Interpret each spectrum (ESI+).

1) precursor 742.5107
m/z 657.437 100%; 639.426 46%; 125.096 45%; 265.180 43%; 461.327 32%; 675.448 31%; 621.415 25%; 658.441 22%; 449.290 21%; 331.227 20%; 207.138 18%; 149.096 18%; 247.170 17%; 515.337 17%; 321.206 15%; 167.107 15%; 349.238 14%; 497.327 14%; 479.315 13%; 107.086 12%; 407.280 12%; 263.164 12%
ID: [M+NH4]+ of C40H68O11; best candidate, uncertain: Nigericin, COC1CC(CC2CCC(C)C(C(C)C(=O)O)O2)OC2(OC(C)(C3CCC(C)(C4OC(C5OC(O)(CO)C(C)CC5C)CC4C)O3)CC2C)C1C. Elutes at 8.3 min.
Ranked candidates for C40H68O11 [M+NH4]+: 0.53 Nigericin, COC1CC(CC2CCC(C)C(C(C)C(=O)O)O2)OC2(OC(C)(C3CCC(C)(C4OC(C5OC(O)(CO)C(C)CC5C)CC4C)O3)CC2C)C1C; 0.14 Abierixin, COC1CC(CC(O)CCC(C)C=C(C)C(=O)O)OC2(OC(C)(C3CCC(C)(C4OC(C5OC(O)(CO)C(C)CC5C)CC4C)O3)CC2C)C1C; 0.33 something else
Peaks: 675.448: C39H63O9+ (loss of CH9NO2); 657.437: C39H61O8+ (loss of CH11NO3); 639.426: C39H59O7+; 461.327: C28H45O5+; 449.290: C26H41O6+; 407.280: C24H39O5+; 349.238: C21H33O4+; 331.227: C21H31O3+; 321.206: C19H29O4+; 265.180: C16H25O3+; 263.164: C16H23O3+; 247.170: C16H23O2+; 207.138: C13H19O2+; 167.107: C10H15O2+; 149.096: C10H13O+; 125.096: C8H13O+; 107.086: C8H11+

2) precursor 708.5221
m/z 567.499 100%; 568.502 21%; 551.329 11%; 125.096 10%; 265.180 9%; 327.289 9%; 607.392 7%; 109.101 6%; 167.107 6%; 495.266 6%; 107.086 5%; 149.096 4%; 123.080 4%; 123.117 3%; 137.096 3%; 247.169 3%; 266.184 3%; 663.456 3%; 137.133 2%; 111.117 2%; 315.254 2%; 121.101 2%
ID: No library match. Formula: undetermined. By mass alone: 167.107 C10H15O2+, 125.096 C8H13O+, 109.101 C8H13+, 107.086 C8H11+. Elutes at 8.3 min.

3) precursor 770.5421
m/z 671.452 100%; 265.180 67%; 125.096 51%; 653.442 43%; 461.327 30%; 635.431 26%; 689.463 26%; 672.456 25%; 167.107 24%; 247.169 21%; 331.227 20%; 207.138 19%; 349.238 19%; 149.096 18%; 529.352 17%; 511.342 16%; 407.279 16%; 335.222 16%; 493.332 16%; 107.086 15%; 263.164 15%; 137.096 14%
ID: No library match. Formula: undetermined. By mass alone: 167.107 C10H15O2+, 149.096 C10H13O+, 137.096 C9H13O+, 125.096 C8H13O+, 107.086 C8H11+. Elutes at 8.4 min.

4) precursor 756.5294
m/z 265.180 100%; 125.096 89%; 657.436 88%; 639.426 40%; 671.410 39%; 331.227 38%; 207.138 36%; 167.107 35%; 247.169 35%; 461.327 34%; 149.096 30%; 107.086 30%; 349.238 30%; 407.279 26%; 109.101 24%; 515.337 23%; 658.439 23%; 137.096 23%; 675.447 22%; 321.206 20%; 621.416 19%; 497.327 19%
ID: [M+NH4]+ of C41H70O11; a weak lead is COCC1(O)OC(C2CC(C)C(C3(C)CCC(C4(C)CC(C)C5(OC(CC6CCC(C)C(C(C)C(=O)O)O6)CC(OC)C5C)O4)O3)O2)C(C)CC1C or something close to it. Elutes at 8.4 min.
Peaks: 675.447: C39H63O9+ (loss of C2H11NO2); 657.436: C39H61O8+ (loss of C2H13NO3); 639.426: C39H59O7+; 461.327: C28H45O5+; 407.279: C24H39O5+; 349.238: C21H33O4+; 331.227: C21H31O3+; 321.206: C19H29O4+; 265.180: C16H25O3+; 247.169: C16H23O2+; 207.138: C13H19O2+; 167.107: C10H15O2+; 149.096: C10H13O+; 137.096: C9H13O+; 125.096: C8H13O+; 109.101: C8H13+; 107.086: C8H11+

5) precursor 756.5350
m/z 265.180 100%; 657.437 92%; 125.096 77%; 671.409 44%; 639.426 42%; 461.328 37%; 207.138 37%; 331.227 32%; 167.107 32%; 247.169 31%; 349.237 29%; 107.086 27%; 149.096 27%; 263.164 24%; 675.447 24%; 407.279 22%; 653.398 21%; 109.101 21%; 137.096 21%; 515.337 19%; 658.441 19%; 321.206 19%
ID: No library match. Formula: undetermined. By mass alone: 167.107 C10H15O2+, 149.096 C10H13O+, 137.096 C9H13O+, 125.096 C8H13O+, 109.101 C8H13+, 107.086 C8H11+. Elutes at 8.4 min.

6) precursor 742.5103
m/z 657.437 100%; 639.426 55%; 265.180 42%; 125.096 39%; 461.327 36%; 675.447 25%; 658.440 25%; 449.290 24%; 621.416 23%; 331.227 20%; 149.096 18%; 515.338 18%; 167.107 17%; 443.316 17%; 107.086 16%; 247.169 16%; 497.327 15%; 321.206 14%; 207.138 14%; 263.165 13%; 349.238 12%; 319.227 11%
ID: [M+NH4]+ of C40H68O11; best candidate, uncertain: Nigericin, COC1CC(CC2CCC(C)C(C(C)C(=O)O)O2)OC2(OC(C)(C3CCC(C)(C4OC(C5OC(O)(CO)C(C)CC5C)CC4C)O3)CC2C)C1C. Elutes at 8.4 min.
Ranked candidates for C40H68O11 [M+NH4]+: 0.54 Nigericin, COC1CC(CC2CCC(C)C(C(C)C(=O)O)O2)OC2(OC(C)(C3CCC(C)(C4OC(C5OC(O)(CO)C(C)CC5C)CC4C)O3)CC2C)C1C; 0.14 Abierixin, COC1CC(CC(O)CCC(C)C=C(C)C(=O)O)OC2(OC(C)(C3CCC(C)(C4OC(C5OC(O)(CO)C(C)CC5C)CC4C)O3)CC2C)C1C; 0.32 something else
Peaks: 675.447: C39H63O9+ (loss of CH9NO2); 657.437: C39H61O8+ (loss of CH11NO3); 639.426: C39H59O7+; 461.327: C28H45O5+; 449.290: C26H41O6+; 349.238: C21H33O4+; 331.227: C21H31O3+; 321.206: C19H29O4+; 319.227: C20H31O3+; 265.180: C16H25O3+; 263.165: C16H23O3+; 247.169: C16H23O2+; 207.138: C13H19O2+; 167.107: C10H15O2+; 149.096: C10H13O+; 125.096: C8H13O+; 107.086: C8H11+

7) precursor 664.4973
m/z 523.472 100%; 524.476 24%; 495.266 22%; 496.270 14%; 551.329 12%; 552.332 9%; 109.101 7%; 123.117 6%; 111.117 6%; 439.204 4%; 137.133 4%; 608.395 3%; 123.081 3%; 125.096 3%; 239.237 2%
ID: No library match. Formula: undetermined. By mass alone: 123.117 C9H15+, 111.117 C8H15+, 109.101 C8H13+. Elutes at 8.4 min.

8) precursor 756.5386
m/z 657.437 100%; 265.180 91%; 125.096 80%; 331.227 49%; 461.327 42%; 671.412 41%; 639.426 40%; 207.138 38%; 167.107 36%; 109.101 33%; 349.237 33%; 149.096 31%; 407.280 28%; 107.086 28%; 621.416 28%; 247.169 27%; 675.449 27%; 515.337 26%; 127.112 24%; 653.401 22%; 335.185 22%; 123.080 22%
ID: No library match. Candidate ion formulas, none certain: C43H75NNaO8+ (score 0.15, explains 87%). By mass alone: 167.107 C10H15O2+, 149.096 C10H13O+, 127.112 C8H15O+, 125.096 C8H13O+, 123.080 C8H11O+, 109.101 C8H13+, 107.086 C8H11+. Elutes at 8.4 min.

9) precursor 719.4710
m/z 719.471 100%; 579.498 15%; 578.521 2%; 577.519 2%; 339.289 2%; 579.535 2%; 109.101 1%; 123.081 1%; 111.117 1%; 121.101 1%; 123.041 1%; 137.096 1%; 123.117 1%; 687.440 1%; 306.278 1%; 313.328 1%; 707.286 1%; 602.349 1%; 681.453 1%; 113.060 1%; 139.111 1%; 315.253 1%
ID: Ion C39H68NaO10+, likely [M+Na]+ of C39H68O10; structure open. This ion alone may not settle the call. Elutes at 8.4 min.
Peaks: 719.471: C39H68NaO10+ precursor; 339.289: C21H39O3+; 137.096: C9H13O+; 123.117: C9H15+; 123.081: C8H11O+; 123.041: C5H8NaO2+; 121.101: C9H13+; 111.117: C8H15+; 109.101: C8H13+

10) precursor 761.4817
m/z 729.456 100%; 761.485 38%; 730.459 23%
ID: Tentative composition C41H70NaO11+. Elutes at 8.5 min.
Peaks: 761.485: C41H70NaO11+ precursor; 729.456: C40H66NaO10+ (loss of CH4O)

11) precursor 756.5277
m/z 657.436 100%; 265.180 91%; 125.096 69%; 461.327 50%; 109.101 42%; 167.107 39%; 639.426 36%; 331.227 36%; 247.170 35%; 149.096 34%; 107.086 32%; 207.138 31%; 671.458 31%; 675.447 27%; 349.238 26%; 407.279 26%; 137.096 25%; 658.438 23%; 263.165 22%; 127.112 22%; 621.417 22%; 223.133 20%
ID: [M+NH4]+ of C41H70O11; a weak lead is COCC1(O)OC(C2CC(C)C(C3(C)CCC(C4(C)CC(C)C5(OC(CC6CCC(C)C(C(C)C(=O)O)O6)CC(OC)C5C)O4)O3)O2)C(C)CC1C or something close to it. Elutes at 8.5 min.
Peaks: 675.447: C39H63O9+ (loss of C2H11NO2); 657.436: C39H61O8+ (loss of C2H13NO3); 639.426: C39H59O7+; 461.327: C28H45O5+; 407.279: C24H39O5+; 349.238: C21H33O4+; 331.227: C21H31O3+; 265.180: C16H25O3+; 263.165: C16H23O3+; 247.170: C16H23O2+; 223.133: C13H19O3+; 207.138: C13H19O2+; 167.107: C10H15O2+; 149.096: C10H13O+; 137.096: C9H13O+; 127.112: C8H15O+; 125.096: C8H13O+; 109.101: C8H13+; 107.086: C8H11+

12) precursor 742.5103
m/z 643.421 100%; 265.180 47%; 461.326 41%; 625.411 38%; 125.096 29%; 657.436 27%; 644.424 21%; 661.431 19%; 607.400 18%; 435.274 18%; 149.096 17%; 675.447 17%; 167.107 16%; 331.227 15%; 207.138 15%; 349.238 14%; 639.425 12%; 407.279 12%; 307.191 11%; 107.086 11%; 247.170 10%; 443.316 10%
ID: Likely Nigericin, COC1CC(CC2CCC(C)C(C(C)C(=O)O)O2)OC2(OC(C)(C3CCC(C)(C4OC(C5OC(O)(CO)C(C)CC5C)CC4C)O3)CC2C)C1C or a close isomer (C40H68O11, [M+NH4]+). Elutes at 8.5 min.
Peaks: 675.447: C39H63O9+ (loss of CH9NO2); 661.431: C38H61O9+ (loss of C2H11NO2); 657.436: C39H61O8+ (loss of CH11NO3); 643.421: C38H59O8+ (loss of C2H13NO3); 639.425: C39H59O7+; 625.411: C38H57O7+; 461.326: C28H45O5+; 435.274: C25H39O6+; 407.279: C24H39O5+; 349.238: C21H33O4+; 331.227: C21H31O3+; 307.191: C18H27O4+; 265.180: C16H25O3+; 247.170: C16H23O2+; 207.138: C13H19O2+; 167.107: C10H15O2+; 149.096: C10H13O+; 125.096: C8H13O+; 107.086: C8H11+

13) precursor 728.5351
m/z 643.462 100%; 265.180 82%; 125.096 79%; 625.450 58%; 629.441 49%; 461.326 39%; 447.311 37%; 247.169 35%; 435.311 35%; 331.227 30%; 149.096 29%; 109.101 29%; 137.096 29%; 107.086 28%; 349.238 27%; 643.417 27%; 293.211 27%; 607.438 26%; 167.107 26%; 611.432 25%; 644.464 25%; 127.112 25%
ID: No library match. Formula: undetermined. By mass alone: 167.107 C10H15O2+, 149.096 C10H13O+, 137.096 C9H13O+, 127.112 C8H15O+, 125.096 C8H13O+, 109.101 C8H13+, 107.086 C8H11+. Elutes at 8.5 min.

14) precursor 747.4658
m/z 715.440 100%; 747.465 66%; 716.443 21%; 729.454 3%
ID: [M+Na]+ of C40H68O11; a weak lead is Nigericin, COC1CC(CC2CCC(C)C(C(C)C(=O)O)O2)OC2(OC(C)(C3CCC(C)(C4OC(C5OC(O)(CO)C(C)CC5C)CC4C)O3)CC2C)C1C or something close to it. Elutes at 8.5 min.
Ranked candidates for C40H68O11 [M+Na]+: 0.33 Nigericin, COC1CC(CC2CCC(C)C(C(C)C(=O)O)O2)OC2(OC(C)(C3CCC(C)(C4OC(C5OC(O)(CO)C(C)CC5C)CC4C)O3)CC2C)C1C; 0.10 COC1CC(CC(O)CCC(C)=CC(C)C(=O)O)OC2(OC(C)(C3CCC(C)(C4OC(C5OC(O)(CO)C(C)CC5C)CC4C)O3)CC2C)C1C; 0.04 COC1(CO)OC(C2CC(C)C(C3(C)CCC(C4(C)CC(C)C5(OC(CC6CCC(C)C(C(C)C(=O)O)O6)CC(O)C5C)O4)O3)O2)C(C)CC1C (in silico); 0.53 something else
Peaks: 747.465: C40H68NaO11+ precursor; 715.440: C39H64NaO10+ (loss of CH4O)

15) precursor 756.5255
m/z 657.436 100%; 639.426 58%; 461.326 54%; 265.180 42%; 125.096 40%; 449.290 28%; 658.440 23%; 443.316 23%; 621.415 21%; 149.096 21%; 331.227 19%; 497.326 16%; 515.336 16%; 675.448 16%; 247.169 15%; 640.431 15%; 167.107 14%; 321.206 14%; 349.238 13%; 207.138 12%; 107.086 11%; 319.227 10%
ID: [M+NH4]+ of C41H70O11; a weak lead is COCC1(O)OC(C2CC(C)C(C3(C)CCC(C4(C)CC(C)C5(OC(CC6CCC(C)C(C(C)C(=O)O)O6)CC(OC)C5C)O4)O3)O2)C(C)CC1C or something close to it. Elutes at 8.5 min.
Peaks: 675.448: C39H63O9+ (loss of C2H11NO2); 657.436: C39H61O8+ (loss of C2H13NO3); 639.426: C39H59O7+; 461.326: C28H45O5+; 449.290: C26H41O6+; 349.238: C21H33O4+; 331.227: C21H31O3+; 321.206: C19H29O4+; 319.227: C20H31O3+; 265.180: C16H25O3+; 247.169: C16H23O2+; 207.138: C13H19O2+; 167.107: C10H15O2+; 149.096: C10H13O+; 125.096: C8H13O+; 107.086: C8H11+

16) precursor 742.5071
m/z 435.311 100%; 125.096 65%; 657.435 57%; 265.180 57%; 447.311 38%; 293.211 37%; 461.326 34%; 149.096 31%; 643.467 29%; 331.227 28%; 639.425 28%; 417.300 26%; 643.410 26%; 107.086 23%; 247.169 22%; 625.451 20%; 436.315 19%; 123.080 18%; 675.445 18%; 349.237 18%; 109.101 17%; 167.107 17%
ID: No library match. Formula: undetermined. By mass alone: 167.107 C10H15O2+, 149.096 C10H13O+, 125.096 C8H13O+, 123.080 C8H11O+, 109.101 C8H13+, 107.086 C8H11+. Elutes at 8.6 min.

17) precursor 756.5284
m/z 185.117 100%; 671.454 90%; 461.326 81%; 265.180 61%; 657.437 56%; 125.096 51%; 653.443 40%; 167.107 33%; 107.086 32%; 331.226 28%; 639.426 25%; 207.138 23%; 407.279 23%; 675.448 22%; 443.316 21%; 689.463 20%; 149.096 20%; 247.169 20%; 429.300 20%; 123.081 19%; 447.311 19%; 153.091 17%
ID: [M+NH4]+ of C41H70O11; a weak lead is COCC1(O)OC(C2CC(C)C(C3(C)CCC(C4(C)CC(C)C5(OC(CC6CCC(C)C(C(C)C(=O)O)O6)CC(OC)C5C)O4)O3)O2)C(C)CC1C or something close to it. Elutes at 8.7 min.
Ranked candidates for C41H70O11 [M+NH4]+: 0.06 COC(=O)C(C)C1OC(CC2CC(OC)C(C)C3(O2)OC(C)(C2CCC(C)(C4OC(C5OC(O)(CO)C(C)CC5C)CC4C)O2)CC3C)CCC1C (in silico); 0.05 COC1CC(CC2CCC(C)C(C(C)C(=O)O)O2)OC2(OC(C)(C3CCC(C)(C4OC(C5OC(CO)(OC)C(C)CC5C)CC4C)O3)CC2C)C1C; 0.04 COCC1(O)OC(C2CC(C)C(C3(C)CCC(C4(C)CC(C)C5(OC(CC6CCC(C)C(C(C)C(=O)O)O6)CC(OC)C5C)O4)O3)O2)C(C)CC1C; 0.85 something else
Peaks: 689.463: C40H65O9+ (loss of CH9NO2); 675.448: C39H63O9+ (loss of C2H11NO2); 671.454: C40H63O8+ (loss of CH11NO3); 657.437: C39H61O8+ (loss of C2H13NO3); 653.443: C40H61O7+; 639.426: C39H59O7+; 461.326: C28H45O5+; 447.311: C27H43O5+; 407.279: C24H39O5+; 331.226: C21H31O3+; 265.180: C16H25O3+; 247.169: C16H23O2+; 207.138: C13H19O2+; 185.117: C10H17O3+; 167.107: C10H15O2+; 153.091: C9H13O2+; 149.096: C10H13O+; 125.096: C8H13O+; 123.081: C8H11O+; 107.086: C8H11+

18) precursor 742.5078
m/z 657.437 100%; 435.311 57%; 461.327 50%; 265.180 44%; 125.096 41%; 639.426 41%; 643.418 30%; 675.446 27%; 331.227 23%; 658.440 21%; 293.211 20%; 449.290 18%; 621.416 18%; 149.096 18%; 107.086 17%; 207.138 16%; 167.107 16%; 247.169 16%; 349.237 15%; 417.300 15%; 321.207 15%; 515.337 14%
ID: Likely Nigericin, COC1CC(CC2CCC(C)C(C(C)C(=O)O)O2)OC2(OC(C)(C3CCC(C)(C4OC(C5OC(O)(CO)C(C)CC5C)CC4C)O3)CC2C)C1C or a close isomer (C40H68O11, [M+NH4]+). A better scan would help confirm this. Elutes at 8.7 min.
Ranked candidates for C40H68O11 [M+NH4]+: 0.44 Nigericin, COC1CC(CC2CCC(C)C(C(C)C(=O)O)O2)OC2(OC(C)(C3CCC(C)(C4OC(C5OC(O)(CO)C(C)CC5C)CC4C)O3)CC2C)C1C; 0.11 Abierixin, COC1CC(CC(O)CCC(C)C=C(C)C(=O)O)OC2(OC(C)(C3CCC(C)(C4OC(C5OC(O)(CO)C(C)CC5C)CC4C)O3)CC2C)C1C; 0.45 something else
Peaks: 675.446: C39H63O9+ (loss of CH9NO2); 657.437: C39H61O8+ (loss of CH11NO3); 639.426: C39H59O7+; 461.327: C28H45O5+; 449.290: C26H41O6+; 435.311: C26H43O5+; 417.300: C26H41O4+; 349.237: C21H33O4+; 331.227: C21H31O3+; 321.207: C19H29O4+; 293.211: C18H29O3+; 265.180: C16H25O3+; 247.169: C16H23O2+; 207.138: C13H19O2+; 167.107: C10H15O2+; 149.096: C10H13O+; 125.096: C8H13O+; 107.086: C8H11+

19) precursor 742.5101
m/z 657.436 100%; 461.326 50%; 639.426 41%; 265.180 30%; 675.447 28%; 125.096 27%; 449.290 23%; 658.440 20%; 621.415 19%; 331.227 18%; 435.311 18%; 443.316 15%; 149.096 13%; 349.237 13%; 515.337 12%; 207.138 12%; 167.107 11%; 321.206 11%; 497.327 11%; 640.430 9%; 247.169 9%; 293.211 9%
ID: [M+NH4]+ of C40H68O11; best candidate, uncertain: Nigericin, COC1CC(CC2CCC(C)C(C(C)C(=O)O)O2)OC2(OC(C)(C3CCC(C)(C4OC(C5OC(O)(CO)C(C)CC5C)CC4C)O3)CC2C)C1C. Elutes at 8.7 min.
Ranked candidates for C40H68O11 [M+NH4]+: 0.54 Nigericin, COC1CC(CC2CCC(C)C(C(C)C(=O)O)O2)OC2(OC(C)(C3CCC(C)(C4OC(C5OC(O)(CO)C(C)CC5C)CC4C)O3)CC2C)C1C; 0.14 Abierixin, COC1CC(CC(O)CCC(C)C=C(C)C(=O)O)OC2(OC(C)(C3CCC(C)(C4OC(C5OC(O)(CO)C(C)CC5C)CC4C)O3)CC2C)C1C; 0.32 something else
Peaks: 675.447: C39H63O9+ (loss of CH9NO2); 657.436: C39H61O8+ (loss of CH11NO3); 639.426: C39H59O7+; 461.326: C28H45O5+; 449.290: C26H41O6+; 435.311: C26H43O5+; 349.237: C21H33O4+; 331.227: C21H31O3+; 321.206: C19H29O4+; 293.211: C18H29O3+; 265.180: C16H25O3+; 247.169: C16H23O2+; 207.138: C13H19O2+; 167.107: C10H15O2+; 149.096: C10H13O+; 125.096: C8H13O+

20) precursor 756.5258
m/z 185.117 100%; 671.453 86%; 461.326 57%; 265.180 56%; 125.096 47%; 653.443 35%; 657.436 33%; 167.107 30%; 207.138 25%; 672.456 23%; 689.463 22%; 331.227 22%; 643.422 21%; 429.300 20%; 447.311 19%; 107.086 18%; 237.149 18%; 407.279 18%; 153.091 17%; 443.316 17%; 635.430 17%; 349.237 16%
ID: [M+NH4]+ of C41H70O11; a weak lead is COCC1(O)OC(C2CC(C)C(C3(C)CCC(C4(C)CC(C)C5(OC(CC6CCC(C)C(C(C)C(=O)O)O6)CC(OC)C5C)O4)O3)O2)C(C)CC1C or something close to it. Elutes at 8.7 min.
Ranked candidates for C41H70O11 [M+NH4]+: 0.06 COC(=O)C(C)C1OC(CC2CC(OC)C(C)C3(O2)OC(C)(C2CCC(C)(C4OC(C5OC(O)(CO)C(C)CC5C)CC4C)O2)CC3C)CCC1C (in silico); 0.05 COC1CC(CC2CCC(C)C(C(C)C(=O)O)O2)OC2(OC(C)(C3CCC(C)(C4OC(C5OC(CO)(OC)C(C)CC5C)CC4C)O3)CC2C)C1C; 0.04 COCC1(O)OC(C2CC(C)C(C3(C)CCC(C4(C)CC(C)C5(OC(CC6CCC(C)C(C(C)C(=O)O)O6)CC(OC)C5C)O4)O3)O2)C(C)CC1C; 0.85 something else
Peaks: 689.463: C40H65O9+ (loss of CH9NO2); 671.453: C40H63O8+ (loss of CH11NO3); 657.436: C39H61O8+ (loss of C2H13NO3); 653.443: C40H61O7+; 643.422: C38H59O8+; 461.326: C28H45O5+; 447.311: C27H43O5+; 407.279: C24H39O5+; 349.237: C21H33O4+; 331.227: C21H31O3+; 265.180: C16H25O3+; 237.149: C14H21O3+; 207.138: C13H19O2+; 185.117: C10H17O3+; 167.107: C10H15O2+; 153.091: C9H13O2+; 125.096: C8H13O+; 107.086: C8H11+

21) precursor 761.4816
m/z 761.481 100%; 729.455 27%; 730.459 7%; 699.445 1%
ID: Tentative composition C41H70NaO11+. A better scan would help confirm this. Elutes at 8.7 min.
Peaks: 761.481: C41H70NaO11+ precursor; 729.455: C40H66NaO10+ (loss of CH4O)

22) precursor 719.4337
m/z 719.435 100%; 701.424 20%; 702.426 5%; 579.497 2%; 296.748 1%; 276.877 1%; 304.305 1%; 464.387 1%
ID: Tentative composition C38H64NaO11+. Elutes at 8.7 min.
Peaks: 719.435: C38H64NaO11+ precursor; 701.424: C38H62NaO10+ (loss of H2O)

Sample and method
Organism or sample type: Streptomyces sp.
Mass spectrometer: Q Exactive
Material: culture extract
Method: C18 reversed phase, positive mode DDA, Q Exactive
Time: 14 days
Medium: ISP-2 agar
Extract: methanol
Dataset: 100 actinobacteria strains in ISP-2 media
